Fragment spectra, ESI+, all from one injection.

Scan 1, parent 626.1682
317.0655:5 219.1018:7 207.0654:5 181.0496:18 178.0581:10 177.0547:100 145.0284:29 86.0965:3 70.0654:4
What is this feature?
C27H32NO16+; most likely C27H28O16 as [M+NH4]+. No structure assigned. Elutes at 2.7 min.
Assigned peaks: m/z 317.0655 C16H13O7+; m/z 219.1018 C13H15O3+; m/z 207.0654 C11H11O4+; m/z 181.0496 C9H9O4+; m/z 177.0547 C10H9O3+; m/z 145.0284 C9H5O2+

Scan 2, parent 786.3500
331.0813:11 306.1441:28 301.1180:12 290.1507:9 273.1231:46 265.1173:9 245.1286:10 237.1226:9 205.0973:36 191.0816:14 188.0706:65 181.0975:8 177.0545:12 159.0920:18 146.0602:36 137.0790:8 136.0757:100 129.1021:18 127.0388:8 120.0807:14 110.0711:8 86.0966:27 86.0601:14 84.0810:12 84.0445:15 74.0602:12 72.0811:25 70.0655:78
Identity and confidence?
By mass alone: 120.0807 C8H10N+, 86.0966 C5H12N+, 86.0601 C4H8NO+, 84.0810 C5H10N+, 84.0445 C4H6NO+, 74.0602 C3H8NO+, 72.0811 C4H10N+, 70.0655 C4H8N+. Elutes at 2.7 min.

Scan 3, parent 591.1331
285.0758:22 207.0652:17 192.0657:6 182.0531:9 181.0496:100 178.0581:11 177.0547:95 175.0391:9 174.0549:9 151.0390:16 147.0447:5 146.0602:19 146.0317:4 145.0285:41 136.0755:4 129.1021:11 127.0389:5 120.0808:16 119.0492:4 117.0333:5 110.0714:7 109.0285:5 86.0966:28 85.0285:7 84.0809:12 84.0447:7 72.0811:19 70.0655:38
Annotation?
By mass alone: 120.0808 C8H10N+, 86.0966 C5H12N+, 85.0285 C4H5O2+, 84.0809 C5H10N+, 84.0447 C4H6NO+, 72.0811 C4H10N+, 70.0655 C4H8N+. Elutes at 2.7 min.

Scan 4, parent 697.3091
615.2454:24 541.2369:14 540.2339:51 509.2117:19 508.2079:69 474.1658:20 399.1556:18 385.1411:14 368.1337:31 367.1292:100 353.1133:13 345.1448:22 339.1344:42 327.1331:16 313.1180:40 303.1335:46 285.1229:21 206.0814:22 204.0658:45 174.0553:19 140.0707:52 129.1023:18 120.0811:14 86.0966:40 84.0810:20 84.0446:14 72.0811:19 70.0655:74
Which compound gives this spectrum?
By mass alone: 120.0811 C8H10N+, 86.0966 C5H12N+, 84.0810 C5H10N+, 84.0446 C4H6NO+, 72.0811 C4H10N+, 70.0655 C4H8N+. Elutes at 2.7 min.

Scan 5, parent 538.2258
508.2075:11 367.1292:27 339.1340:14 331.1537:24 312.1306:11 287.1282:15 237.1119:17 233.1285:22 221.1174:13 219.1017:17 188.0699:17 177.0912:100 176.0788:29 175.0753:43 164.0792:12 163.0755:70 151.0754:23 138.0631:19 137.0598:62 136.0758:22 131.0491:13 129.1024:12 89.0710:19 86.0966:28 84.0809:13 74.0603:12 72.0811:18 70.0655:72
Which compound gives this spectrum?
Tentative composition C26H36NO11+. This scan alone may not settle the call. Elutes at 2.7 min.
Assigned peaks: m/z 331.1537 C19H23O5+; m/z 312.1306 C11H22NO9+; m/z 287.1282 C17H19O4+; m/z 237.1119 C13H17O4+; m/z 221.1174 C13H17O3+; m/z 219.1017 C13H15O3+; m/z 188.0699 C11H10NO2+; m/z 177.0912 C11H13O2+; m/z 175.0753 C11H11O2+; m/z 163.0755 C10H11O2+; m/z 151.0754 C9H11O2+; m/z 137.0598 C8H9O2+; m/z 131.0491 C9H7O+

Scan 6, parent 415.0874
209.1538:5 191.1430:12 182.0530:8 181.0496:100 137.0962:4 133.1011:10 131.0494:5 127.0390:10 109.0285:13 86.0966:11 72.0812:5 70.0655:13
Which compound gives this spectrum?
Tentative formulas, best first: C14H21N2NaO9P+ (score 0.27, explains 100%). By mass alone: 133.1011 C10H13+, 86.0966 C5H12N+, 72.0812 C4H10N+, 70.0655 C4H8N+. Elutes at 2.7 min.

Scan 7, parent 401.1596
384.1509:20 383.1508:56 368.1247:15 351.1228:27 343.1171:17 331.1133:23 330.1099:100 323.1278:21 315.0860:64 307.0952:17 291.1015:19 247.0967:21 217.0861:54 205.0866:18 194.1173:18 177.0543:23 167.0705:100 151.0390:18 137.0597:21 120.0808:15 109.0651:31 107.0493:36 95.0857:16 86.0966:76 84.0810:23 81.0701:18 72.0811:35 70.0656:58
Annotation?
Tentative formulas, best first: C23H21N4O3+ (score 0.20, explains 92%). Neutral losses: H2O to 383.1508. By mass alone: 120.0808 C8H10N+, 109.0651 C7H9O+, 95.0857 C7H11+, 86.0966 C5H12N+, 84.0810 C5H10N+, 81.0701 C6H9+, 72.0811 C4H10N+, 70.0656 C4H8N+. Elutes at 2.7 min.

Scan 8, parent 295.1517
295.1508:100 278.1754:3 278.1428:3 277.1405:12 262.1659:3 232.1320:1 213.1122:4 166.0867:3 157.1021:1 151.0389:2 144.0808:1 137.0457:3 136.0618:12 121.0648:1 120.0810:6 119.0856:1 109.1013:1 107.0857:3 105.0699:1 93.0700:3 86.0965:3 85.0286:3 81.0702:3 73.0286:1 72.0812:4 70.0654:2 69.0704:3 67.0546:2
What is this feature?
Neutral losses: H2O to 277.1405. By mass alone: 157.1021 C12H13+, 144.0808 C10H10N+, 120.0810 C8H10N+, 119.0856 C9H11+, 109.1013 C8H13+, 107.0857 C8H11+, 105.0699 C8H9+, 93.0700 C7H9+, 86.0965 C5H12N+, 85.0286 C4H5O2+, 81.0702 C6H9+, 73.0286 C3H5O2+, 72.0812 C4H10N+, 70.0654 C4H8N+, 69.0704 C5H9+, 67.0546 C5H7+. Elutes at 2.7 min.

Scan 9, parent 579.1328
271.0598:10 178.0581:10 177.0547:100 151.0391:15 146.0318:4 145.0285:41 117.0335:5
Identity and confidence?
Tentative composition C26H27O15+. Elutes at 2.7 min.
Assigned peaks: m/z 271.0598 C15H11O5+; m/z 177.0547 C10H9O3+; m/z 151.0391 C8H7O3+; m/z 145.0285 C9H5O2+; m/z 117.0335 C8H5O+

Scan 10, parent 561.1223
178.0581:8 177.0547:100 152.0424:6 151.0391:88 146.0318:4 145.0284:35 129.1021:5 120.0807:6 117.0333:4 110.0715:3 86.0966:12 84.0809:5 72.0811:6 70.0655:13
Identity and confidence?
By mass alone: 120.0807 C8H10N+, 86.0966 C5H12N+, 84.0809 C5H10N+, 72.0811 C4H10N+, 70.0655 C4H8N+. Elutes at 2.7 min.

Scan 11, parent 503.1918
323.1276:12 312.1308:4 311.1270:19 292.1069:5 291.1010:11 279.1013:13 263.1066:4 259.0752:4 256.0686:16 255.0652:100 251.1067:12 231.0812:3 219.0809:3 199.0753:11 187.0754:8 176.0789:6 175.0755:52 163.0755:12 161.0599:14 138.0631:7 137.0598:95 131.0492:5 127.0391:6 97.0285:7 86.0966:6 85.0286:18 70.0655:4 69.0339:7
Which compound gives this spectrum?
[M+H-H2O]+ of C26H32O11; a weak lead is Dehydrodiconiferyl alcohol 4-O-beta-D-glucopyranoside, COc1cc(C2Oc3c(OC)cc(C=CCO)cc3C2CO)ccc1OC1OC(CO)C(O)C(O)C1O or something close to it. Elutes at 2.7 min.
Candidates for C26H32O11 [M+H-H2O]+, with the chance of each: Dehydrodiconiferyl alcohol 4-O-beta-D-glucopyranoside, COc1cc(C2Oc3c(OC)cc(C=CCO)cc3C2CO)ccc1OC1OC(CO)C(O)C(O)C1O, p=0.34; other, p=0.66
Assigned peaks: m/z 323.1276 C20H19O4+; m/z 311.1270 C19H19O4+; m/z 291.1010 C19H15O3+; m/z 279.1013 C18H15O3+; m/z 259.0752 C18H11O2+; m/z 255.0652 C15H11O4+; m/z 251.1067 C17H15O2+; m/z 199.0753 C13H11O2+; m/z 187.0754 C12H11O2+; m/z 175.0755 C11H11O2+; m/z 163.0755 C10H11O2+; m/z 161.0599 C10H9O2+; m/z 137.0598 C8H9O2+; m/z 131.0492 C9H7O+; m/z 127.0391 C6H7O3+; m/z 97.0285 C5H5O2+; m/z 85.0286 C4H5O2+; m/z 69.0339 C4H5O+

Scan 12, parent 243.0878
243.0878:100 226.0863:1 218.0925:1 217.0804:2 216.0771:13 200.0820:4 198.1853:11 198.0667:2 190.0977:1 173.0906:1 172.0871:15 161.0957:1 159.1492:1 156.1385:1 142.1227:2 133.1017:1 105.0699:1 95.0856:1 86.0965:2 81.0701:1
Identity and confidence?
[M+H]+ of C12H10N4O2, probably lumichrome, Cc1cc2nc3[nH]c(=O)[nH]c(=O)c3nc2cc1C. Elutes at 2.7 min.
Candidates for C12H10N4O2 [M+H]+, with the chance of each: lumichrome, Cc1cc2nc3[nH]c(=O)[nH]c(=O)c3nc2cc1C, p=0.88; other, p=0.12
Assigned peaks: m/z 243.0878 C12H11N4O2+ (precursor); m/z 216.0771 C11H10N3O2+ (HCN lost); m/z 200.0820 C11H10N3O+ (HNCO lost); m/z 198.0667 C11H8N3O+ (CH3NO lost); m/z 172.0871 C10H10N3+ (C2HNO2 lost); m/z 105.0699 C8H9+

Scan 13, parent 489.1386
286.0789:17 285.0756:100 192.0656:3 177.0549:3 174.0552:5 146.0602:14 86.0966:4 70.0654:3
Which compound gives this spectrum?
Tentative composition C24H25O11+. Elutes at 2.7 min.
Candidates for C24H24O11 [M+H]+, with the chance of each: COc1ccc(-c2cc(=O)c3c(O)cc(OC4OC(COC(C)=O)C(O)C(O)C4O)cc3o2)cc1, p=0.09; Acetylglycitin, COc1cc2c(=O)c(-c3ccc(O)cc3)coc2cc1OC1OC(COC(C)=O)C(O)C(O)C1O, p=0.09; other, p=0.82
Assigned peaks: m/z 285.0756 C16H13O5+

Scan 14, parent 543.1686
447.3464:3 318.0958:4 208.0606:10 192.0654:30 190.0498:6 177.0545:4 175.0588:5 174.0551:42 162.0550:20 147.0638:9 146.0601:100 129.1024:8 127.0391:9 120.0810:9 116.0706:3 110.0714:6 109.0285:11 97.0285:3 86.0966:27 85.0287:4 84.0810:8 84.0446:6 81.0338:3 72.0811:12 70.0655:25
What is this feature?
By mass alone: 120.0810 C8H10N+, 86.0966 C5H12N+, 84.0810 C5H10N+, 84.0446 C4H6NO+, 72.0811 C4H10N+, 70.0655 C4H8N+. Elutes at 2.7 min.

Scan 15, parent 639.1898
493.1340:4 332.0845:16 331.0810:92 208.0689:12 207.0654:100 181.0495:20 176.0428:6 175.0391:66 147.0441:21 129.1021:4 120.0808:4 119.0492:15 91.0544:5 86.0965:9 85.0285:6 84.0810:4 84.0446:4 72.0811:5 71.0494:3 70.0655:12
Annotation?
By mass alone: 86.0965 C5H12N+, 85.0285 C4H5O2+, 70.0655 C4H8N+. Elutes at 2.7 min.

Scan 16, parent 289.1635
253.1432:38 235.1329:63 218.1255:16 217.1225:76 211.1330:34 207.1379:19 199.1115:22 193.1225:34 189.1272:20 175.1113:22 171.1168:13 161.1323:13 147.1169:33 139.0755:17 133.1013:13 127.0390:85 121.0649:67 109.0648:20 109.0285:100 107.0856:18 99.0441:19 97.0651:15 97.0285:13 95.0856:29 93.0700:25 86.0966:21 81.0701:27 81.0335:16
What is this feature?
Neutral losses: 2 H2O to 253.1432, 3 H2O to 235.1329. By mass alone: 171.1168 C13H15+, 161.1323 C12H17+, 147.1169 C11H15+, 133.1013 C10H13+, 107.0856 C8H11+, 97.0651 C6H9O+, 95.0856 C7H11+, 93.0700 C7H9+, 86.0966 C5H12N+, 81.0701 C6H9+. Elutes at 2.8 min.

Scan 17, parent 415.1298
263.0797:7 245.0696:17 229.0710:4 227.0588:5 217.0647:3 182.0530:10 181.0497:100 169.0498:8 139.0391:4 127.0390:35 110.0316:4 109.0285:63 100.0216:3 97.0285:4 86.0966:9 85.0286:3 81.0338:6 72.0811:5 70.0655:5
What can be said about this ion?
By mass alone: 86.0966 C5H12N+, 81.0338 C5H5O+, 72.0811 C4H10N+, 70.0655 C4H8N+. Elutes at 2.8 min.

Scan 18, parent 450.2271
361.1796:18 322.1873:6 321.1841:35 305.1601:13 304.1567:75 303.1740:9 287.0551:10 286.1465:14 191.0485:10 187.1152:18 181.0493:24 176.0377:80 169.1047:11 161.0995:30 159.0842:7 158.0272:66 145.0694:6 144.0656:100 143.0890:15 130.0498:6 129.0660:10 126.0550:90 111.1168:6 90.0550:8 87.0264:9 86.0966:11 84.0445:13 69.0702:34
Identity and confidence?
C19H36N3O7S+; most likely C19H35N3O7S as [M+H]+. No structure assigned. Elutes at 2.8 min.
Assigned peaks: m/z 361.1796 C16H29N2O5S+ (C3H7NO2 lost); m/z 321.1841 C14H29N2O4S+; m/z 304.1567 C14H26NO4S+; m/z 303.1740 C14H27N2O3S+; m/z 286.1465 C14H24NO3S+; m/z 187.1152 C10H19OS+; m/z 181.0493 C9H9O4+; m/z 176.0377 C6H10NO3S+; m/z 169.1047 C10H17S+; m/z 161.0995 C8H17OS+; m/z 159.0842 C8H15OS+; m/z 158.0272 C6H8NO2S+; m/z 144.0656 C6H10NO3+; m/z 143.0890 C8H15S+; m/z 130.0498 C5H8NO3+; m/z 129.0660 C5H9N2O2+; m/z 126.0550 C6H8NO2+; m/z 111.1168 C8H15+; m/z 90.0550 C3H8NO2+; m/z 87.0264 C4H7S+; m/z 86.0966 C5H12N+; m/z 84.0445 C4H6NO+; m/z 69.0702 C5H9+

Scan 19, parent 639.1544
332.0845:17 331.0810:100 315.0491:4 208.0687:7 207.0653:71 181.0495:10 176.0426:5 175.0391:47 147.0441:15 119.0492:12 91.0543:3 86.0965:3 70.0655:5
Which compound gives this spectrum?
The ion is C28H31O17+. This scan alone may not settle the call. Elutes at 2.8 min.
Assigned peaks: m/z 331.0810 C17H15O7+; m/z 207.0653 C11H11O4+; m/z 181.0495 C9H9O4+; m/z 175.0391 C10H7O3+; m/z 147.0441 C9H7O2+; m/z 119.0492 C8H7O+

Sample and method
Sample origin: Mus musculus
Instrument: Q Exactive
Study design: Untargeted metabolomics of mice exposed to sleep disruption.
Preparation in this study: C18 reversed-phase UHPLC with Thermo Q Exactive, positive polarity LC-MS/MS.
Strain: C57BL/6N
Treatment: sleep disruption (group not specified)
Method: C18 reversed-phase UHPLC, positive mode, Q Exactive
Data set: ONR MouseStudy
